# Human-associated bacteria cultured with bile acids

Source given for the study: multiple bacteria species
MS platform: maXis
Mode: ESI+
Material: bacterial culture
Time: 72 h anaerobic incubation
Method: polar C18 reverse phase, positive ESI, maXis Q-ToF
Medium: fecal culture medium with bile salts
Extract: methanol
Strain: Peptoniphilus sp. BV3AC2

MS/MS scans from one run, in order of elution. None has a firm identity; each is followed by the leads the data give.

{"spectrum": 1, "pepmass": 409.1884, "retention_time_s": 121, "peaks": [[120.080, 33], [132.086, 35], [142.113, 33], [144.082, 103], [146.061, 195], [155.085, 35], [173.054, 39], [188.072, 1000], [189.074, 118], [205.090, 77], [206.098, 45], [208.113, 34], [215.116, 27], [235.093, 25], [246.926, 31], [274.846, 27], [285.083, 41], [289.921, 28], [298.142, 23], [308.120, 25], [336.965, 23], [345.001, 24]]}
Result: Ion formula probably C22H30KN2O3+. (p = 0.55).
Peak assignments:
188.072: C9H13KN2+•
146.061: C9H8NO+
144.082: C10H10N+

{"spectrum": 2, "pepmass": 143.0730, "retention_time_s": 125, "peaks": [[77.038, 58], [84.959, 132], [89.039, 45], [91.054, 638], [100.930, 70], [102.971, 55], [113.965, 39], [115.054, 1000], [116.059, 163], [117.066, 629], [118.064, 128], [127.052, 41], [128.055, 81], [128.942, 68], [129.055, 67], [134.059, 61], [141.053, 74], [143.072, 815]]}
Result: Low-mass fragments fit 115.054 C9H7+.

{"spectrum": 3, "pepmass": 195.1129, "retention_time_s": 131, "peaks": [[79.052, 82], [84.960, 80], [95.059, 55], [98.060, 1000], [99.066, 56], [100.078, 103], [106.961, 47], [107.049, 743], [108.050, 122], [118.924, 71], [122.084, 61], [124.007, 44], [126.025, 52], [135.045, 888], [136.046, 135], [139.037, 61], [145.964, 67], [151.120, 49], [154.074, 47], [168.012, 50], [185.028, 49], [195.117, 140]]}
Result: Composition C10H15N2O2+; not identified further. This scan alone may not settle the call. (p = 0.96).
Peak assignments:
135.045: C8H7O2+ (loss of C2H8N2)
107.049: C7H7O+ (loss of C3H8N2O)
98.060: C5H8NO+ (loss of C5H7NO)
95.059: C5H7N2+

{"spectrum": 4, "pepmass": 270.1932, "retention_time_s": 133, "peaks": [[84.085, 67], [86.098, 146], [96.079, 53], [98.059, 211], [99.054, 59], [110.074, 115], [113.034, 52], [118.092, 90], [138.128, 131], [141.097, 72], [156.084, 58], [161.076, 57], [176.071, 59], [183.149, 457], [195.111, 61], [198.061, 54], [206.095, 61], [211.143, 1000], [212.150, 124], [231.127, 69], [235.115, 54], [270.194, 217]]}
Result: Tentative formulas, best first: C12H24N5O2+ 0.50. Top candidate: [M+H]+ of C12H23N5O2. Under C12H24N5O2+: peaks explained: 212.150 C9H18N5O+, 211.143 C11H19N2O2+, 183.149 C10H19N2O+, 138.128 C9H16N+, 113.034 C4H5N2O2+.

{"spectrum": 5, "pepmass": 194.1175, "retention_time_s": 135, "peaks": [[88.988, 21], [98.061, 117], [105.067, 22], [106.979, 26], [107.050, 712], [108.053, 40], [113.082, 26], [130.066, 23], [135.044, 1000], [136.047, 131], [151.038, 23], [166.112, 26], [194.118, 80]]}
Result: Composition C11H16NO2+; not identified further. This scan alone may not settle the call. (p = 0.97).
Peak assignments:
194.118: precursor
135.044: C8H7O2+ (loss of C3H9N)
107.050: C7H7O+ (loss of C4H9NO)

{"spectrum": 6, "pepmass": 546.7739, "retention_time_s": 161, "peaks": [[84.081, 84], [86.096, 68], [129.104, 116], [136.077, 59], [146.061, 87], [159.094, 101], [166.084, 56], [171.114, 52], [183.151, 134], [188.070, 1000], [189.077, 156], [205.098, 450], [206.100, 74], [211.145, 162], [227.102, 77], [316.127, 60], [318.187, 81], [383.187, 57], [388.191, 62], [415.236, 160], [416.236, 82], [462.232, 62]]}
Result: Low-mass fragments fit 86.096 C5H12N+, 84.081 C5H10N+.

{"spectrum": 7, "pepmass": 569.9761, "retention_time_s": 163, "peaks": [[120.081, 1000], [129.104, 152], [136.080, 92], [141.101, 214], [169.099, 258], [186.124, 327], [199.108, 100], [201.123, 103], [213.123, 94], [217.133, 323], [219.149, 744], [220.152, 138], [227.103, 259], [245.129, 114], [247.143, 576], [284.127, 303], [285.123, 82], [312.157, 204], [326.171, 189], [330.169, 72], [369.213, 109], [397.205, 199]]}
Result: Low-mass fragments fit 120.081 C8H10N+. Often a marker: 120.081 (phenylalanine immonium); isomers are possible.

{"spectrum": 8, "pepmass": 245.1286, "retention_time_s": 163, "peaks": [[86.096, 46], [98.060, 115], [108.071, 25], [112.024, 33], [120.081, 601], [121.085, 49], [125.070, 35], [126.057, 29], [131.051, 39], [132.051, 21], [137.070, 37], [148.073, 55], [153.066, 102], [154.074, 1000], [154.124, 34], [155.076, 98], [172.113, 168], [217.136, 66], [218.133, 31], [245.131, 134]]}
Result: [M+H]+ of C14H16N2O2; probably cyclo(L-Phe-D-Pro), O=C1NC(Cc2ccccc2)C(=O)N2CCCC12 or a near isomer. (p = 0.82).
Chance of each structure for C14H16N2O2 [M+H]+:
cyclo(L-Phe-D-Pro), O=C1NC(Cc2ccccc2)C(=O)N2CCCC12 82%
other 18%
Peak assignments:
245.131: precursor
172.113: C12H14N+ (loss of C2H3NO2)
154.074: C7H10N2O2+•
153.066: C7H9N2O2+ (loss of C7H8)
120.081: C8H10N+
98.060: C5H8NO+
86.096: C5H12N+

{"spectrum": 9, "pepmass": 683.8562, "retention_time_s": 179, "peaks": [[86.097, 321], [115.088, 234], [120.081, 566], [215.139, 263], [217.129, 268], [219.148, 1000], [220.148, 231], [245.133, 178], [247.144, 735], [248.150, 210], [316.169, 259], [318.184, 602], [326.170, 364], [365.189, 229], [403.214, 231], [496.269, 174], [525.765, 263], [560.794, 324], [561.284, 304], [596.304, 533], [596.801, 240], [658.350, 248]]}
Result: Low-mass fragments fit 120.081 C8H10N+, 86.097 C5H12N+. Often a marker: 120.081 (phenylalanine immonium), 86.097 (leucine or isoleucine immonium); isomers are possible.

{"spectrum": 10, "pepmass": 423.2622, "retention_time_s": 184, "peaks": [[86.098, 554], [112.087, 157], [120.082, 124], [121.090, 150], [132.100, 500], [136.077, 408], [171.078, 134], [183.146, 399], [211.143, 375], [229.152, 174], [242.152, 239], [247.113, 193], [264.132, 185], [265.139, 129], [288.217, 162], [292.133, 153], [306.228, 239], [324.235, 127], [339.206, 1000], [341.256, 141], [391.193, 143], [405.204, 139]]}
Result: Low-mass fragments fit 136.077 C8H10NO+. Often a marker: 136.077 (tyrosine immonium); isomers are possible.

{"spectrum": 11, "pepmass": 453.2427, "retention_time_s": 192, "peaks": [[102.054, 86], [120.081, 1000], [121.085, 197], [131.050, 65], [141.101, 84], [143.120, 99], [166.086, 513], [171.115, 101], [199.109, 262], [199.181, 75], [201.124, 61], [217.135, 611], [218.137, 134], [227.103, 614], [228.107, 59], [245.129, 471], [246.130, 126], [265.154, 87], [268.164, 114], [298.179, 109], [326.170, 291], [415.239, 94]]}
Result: Tentative formulas, best first: C23H37N2O5S+ 0.11. Low-mass fragments fit 120.081 C8H10N+, 102.054 C4H8NO2+. Often a marker: 120.081 (phenylalanine immonium); isomers are possible.

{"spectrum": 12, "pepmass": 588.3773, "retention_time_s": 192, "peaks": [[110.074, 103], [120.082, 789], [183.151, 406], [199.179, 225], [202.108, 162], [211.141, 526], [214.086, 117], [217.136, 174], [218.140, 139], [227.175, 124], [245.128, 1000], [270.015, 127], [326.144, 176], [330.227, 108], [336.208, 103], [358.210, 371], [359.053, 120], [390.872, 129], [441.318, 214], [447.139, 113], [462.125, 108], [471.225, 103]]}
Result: Ion formula probably C31H50N5O6+.

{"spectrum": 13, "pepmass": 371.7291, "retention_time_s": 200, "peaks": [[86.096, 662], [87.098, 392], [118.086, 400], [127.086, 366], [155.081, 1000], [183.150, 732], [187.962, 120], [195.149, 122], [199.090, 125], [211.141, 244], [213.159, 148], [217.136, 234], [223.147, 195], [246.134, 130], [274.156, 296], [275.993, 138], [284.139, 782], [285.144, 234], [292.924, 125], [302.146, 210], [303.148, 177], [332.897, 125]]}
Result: Low-mass fragments fit 118.086 C5H12NO2+, 86.096 C5H12N+. Often a marker: 86.096 (leucine or isoleucine immonium); isomers are possible.

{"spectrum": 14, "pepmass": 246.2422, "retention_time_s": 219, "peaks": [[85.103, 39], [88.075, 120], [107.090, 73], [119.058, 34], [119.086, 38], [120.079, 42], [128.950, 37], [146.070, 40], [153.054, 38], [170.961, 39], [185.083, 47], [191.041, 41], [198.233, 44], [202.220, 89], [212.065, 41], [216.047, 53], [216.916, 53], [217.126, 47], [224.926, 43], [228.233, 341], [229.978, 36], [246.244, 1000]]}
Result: Ion formula probably C14H32NO2+.

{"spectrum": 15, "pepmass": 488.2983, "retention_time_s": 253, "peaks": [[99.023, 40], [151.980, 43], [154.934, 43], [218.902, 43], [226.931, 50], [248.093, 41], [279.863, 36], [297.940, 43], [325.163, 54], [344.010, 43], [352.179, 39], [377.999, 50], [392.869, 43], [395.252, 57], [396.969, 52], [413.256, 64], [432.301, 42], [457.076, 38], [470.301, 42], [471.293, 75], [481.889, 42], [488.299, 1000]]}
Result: Composition C26H43NNaO6+; not identified further. This scan alone may not settle the call.
